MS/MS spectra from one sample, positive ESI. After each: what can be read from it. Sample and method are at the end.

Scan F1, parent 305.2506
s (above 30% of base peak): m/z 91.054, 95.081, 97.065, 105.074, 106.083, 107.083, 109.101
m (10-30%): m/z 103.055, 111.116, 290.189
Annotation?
Ion formula probably C20H33O2+. Much of the strong signal is not assigned to this ion. RT = 17.7 min

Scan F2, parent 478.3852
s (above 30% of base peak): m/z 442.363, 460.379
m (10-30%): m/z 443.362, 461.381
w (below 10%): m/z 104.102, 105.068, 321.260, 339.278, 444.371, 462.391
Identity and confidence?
Mass differences fit 2 H2O to 442.363. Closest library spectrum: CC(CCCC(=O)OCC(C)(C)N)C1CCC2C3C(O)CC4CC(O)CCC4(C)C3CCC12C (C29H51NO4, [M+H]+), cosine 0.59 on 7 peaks; too weak to name it. RT = 17.7 min

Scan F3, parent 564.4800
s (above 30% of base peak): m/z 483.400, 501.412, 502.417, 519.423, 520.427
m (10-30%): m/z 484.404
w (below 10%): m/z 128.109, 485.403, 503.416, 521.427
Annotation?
Mass differences fit C2H7N to 519.423. Candidate ion formulas, none certain: C38H62NO2+ 0.66. If right, neutral C38H61NO2, [M+H]+. Assuming C38H62NO2+: peaks explained: 519.423 C36H55O2+, 501.412 C36H53O+, 483.400 C36H51+, 128.109 C7H14NO+. RT = 17.8 min

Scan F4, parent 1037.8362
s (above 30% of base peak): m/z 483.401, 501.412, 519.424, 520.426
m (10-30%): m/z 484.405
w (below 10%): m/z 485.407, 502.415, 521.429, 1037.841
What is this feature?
Ion formula probably C62H109N4O8+. Another ion of the same compound would help confirm this. Confidence 0.72. RT = 17.8 min

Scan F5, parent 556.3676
s (above 30% of base peak): m/z 298.136, 337.254 [C24H33O+], 357.196, 389.194 [C22H29O6+ (C11H21N lost)], 502.336 [C33H44NO3+ (3 H2O lost)], 503.343 [C30H47O6+ (C3H3N lost)], 521.344, 554.264
m (10-30%): m/z 105.067, 505.258
Annotation?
Likely formula C33H49NO6 ([M+H]+, ion C33H50NO6+). This scan alone may not settle the call. Confidence 0.70. RT = 18.0 min.
Ranked candidates for C33H49NO6 [M+H]+: Phe-CA, CC(CCC(=O)NC(Cc1ccccc1)C(=O)O)C1CCC2C3C(O)CC4CC(O)CCC4(C)C3CC(O)C12C, p=17%; CCOC(=O)c1ccc(NC(=O)CCC(C)C2CCC3C4C(O)CC5CC(O)CCC5(C)C4CC(O)C23C)cc1, p=7%; CCOC(=O)c1cccc(NC(=O)CCC(C)C2CCC3C4C(O)CC5CC(O)CCC5(C)C4CC(O)C23C)c1, p=3%; COC(=O)C(NC(=O)CCC(C)C1CCC2C3C(O)CC4CC(O)CCC4(C)C3CC(O)C12C)c1ccccc1, p=3%; other, p=70%

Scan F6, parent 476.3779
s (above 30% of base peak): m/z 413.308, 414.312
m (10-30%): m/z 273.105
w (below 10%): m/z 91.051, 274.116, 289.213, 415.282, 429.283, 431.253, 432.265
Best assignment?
Candidate ion formulas, none certain: C29H50NO4+ 0.14. RT = 18.0 min

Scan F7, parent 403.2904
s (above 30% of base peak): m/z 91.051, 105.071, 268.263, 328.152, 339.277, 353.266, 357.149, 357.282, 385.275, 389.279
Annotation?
Mass differences fit CH2O2 to 357.282. RT = 17.8 min

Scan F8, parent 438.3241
s (above 30% of base peak): m/z 105.071 [C8H9+], 271.204, 289.218 [C19H29O2+ (C6H15NO3 lost)], 321.256 [C24H33+ (CH11NO5 lost)], 339.276, 356.291, 357.281 [C24H37O2+ (CH7NO3 lost)], 367.274, 385.281
m (10-30%): m/z 273.119
What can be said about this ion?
Ion formula probably C25H44NO5+. Confidence 0.59. RT = 17.8 min

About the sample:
Organism: Micromonospora craterilacus
Instrument: micrOTOF-Q II
Preparation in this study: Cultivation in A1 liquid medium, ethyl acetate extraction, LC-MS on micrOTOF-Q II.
Medium: A1 liquid medium
Extract: ethyl acetate
Material: culture extract
Title: Dataset Creation from GNPS Molcular Networking - LOTE03
